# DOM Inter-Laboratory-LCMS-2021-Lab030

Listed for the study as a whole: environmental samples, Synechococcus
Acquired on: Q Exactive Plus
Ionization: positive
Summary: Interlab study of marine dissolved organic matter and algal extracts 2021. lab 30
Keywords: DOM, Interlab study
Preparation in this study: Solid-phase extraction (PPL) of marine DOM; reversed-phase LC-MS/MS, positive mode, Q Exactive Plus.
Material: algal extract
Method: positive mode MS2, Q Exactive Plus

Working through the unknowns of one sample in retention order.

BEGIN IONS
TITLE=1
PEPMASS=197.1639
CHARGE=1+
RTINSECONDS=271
197.1638 100 precursor
179.1056 18
119.0849 9 C9H11+ (loss of C2H10N2O)
135.1161 8 C10H15+ (loss of CH6N2O)
107.0849 6 C8H11+ (loss of C3H10N2O)
133.1005 5 C10H13+ (loss of CH8N2O)
123.0798 5 C8H11O+ (loss of C3H10N2)
152.1062 5 C9H14NO+ (loss of C2H7N)
95.0486 5 C6H7O+
161.0952 4
END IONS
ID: Best ion formula, uncertain: C11H21N2O+.

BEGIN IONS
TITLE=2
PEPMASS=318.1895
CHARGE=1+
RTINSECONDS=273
265.1417 100 C15H21O4+ (loss of 2 H2O + NH3)
300.1895 80
300.1286 61
99.0433 58 C5H7O2+
120.0441 55 C7H6NO+
283.1522 48 C15H23O5+ (loss of H2O + NH3)
255.1215 48 C13H19O5+ (loss of C2H9NO)
300.1594 45
223.1327 45 C13H19O3+ (loss of C2H9NO3)
183.1002 38 C10H15O3+
END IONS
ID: Best ion formula, uncertain: C15H28NO6+.
Ranked candidates for C15H24O6 [M+NH4]+: CC1CCC2C(C)(O)C(O)OC3OC4(C)CCC1C32OO4 0.14; not listed 0.86

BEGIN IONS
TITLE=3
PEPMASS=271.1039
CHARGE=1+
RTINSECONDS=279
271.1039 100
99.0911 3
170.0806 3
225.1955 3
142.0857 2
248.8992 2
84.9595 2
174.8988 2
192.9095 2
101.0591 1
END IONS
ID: The ion is C13H16N2NaO3+. This ion alone may not settle the call.

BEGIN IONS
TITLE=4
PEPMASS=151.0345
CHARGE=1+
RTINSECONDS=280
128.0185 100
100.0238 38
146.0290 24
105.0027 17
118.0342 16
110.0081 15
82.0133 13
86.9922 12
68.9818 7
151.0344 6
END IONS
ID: Probably not a sample metabolite as such: magnesium adduct ion, MgC5H7N2O2+.

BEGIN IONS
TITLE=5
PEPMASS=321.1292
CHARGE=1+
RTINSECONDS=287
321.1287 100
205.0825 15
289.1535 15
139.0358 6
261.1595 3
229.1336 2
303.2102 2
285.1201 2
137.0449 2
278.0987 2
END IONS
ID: Likely formula C15H22O6 ([M+Na]+, ion C15H22NaO6+).

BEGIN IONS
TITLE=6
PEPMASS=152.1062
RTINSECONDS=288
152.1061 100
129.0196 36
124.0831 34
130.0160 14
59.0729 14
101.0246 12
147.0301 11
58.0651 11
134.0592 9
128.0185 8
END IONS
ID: Best ion formula, uncertain: C9H14NO+.

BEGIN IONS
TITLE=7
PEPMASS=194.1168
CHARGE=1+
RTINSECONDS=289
194.1165 100 precursor
135.0433 27 C8H7O2+ (loss of C3H9N)
58.0651 7 C3H8N+
176.1423 7
166.1216 5 C10H16NO+ (loss of CO)
170.9715 4
176.1056 3 C11H14NO+ (loss of H2O)
177.0901 2 C11H13O2+ (loss of NH3)
152.0694 2 C8H10NO2+ (loss of C3H6)
141.9695 2
END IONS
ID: Likely formula C11H15NO2 ([M+H]+, ion C11H16NO2+).

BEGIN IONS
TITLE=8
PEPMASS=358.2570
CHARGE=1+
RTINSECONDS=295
268.1892 100 C15H26NO3+ (loss of C4H10O2)
358.2548 75 precursor
250.1787 37
286.2000 28 C15H28NO4+ (loss of C4H8O)
186.1478 19 C10H20NO2+
218.1526 18
340.2474 11 C19H34NO4+ (loss of H2O)
72.0804 11 C4H10N+
86.0959 10 C5H12N+
109.0643 9 C7H9O+
END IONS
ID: Best ion formula, uncertain: C19H36NO5+.
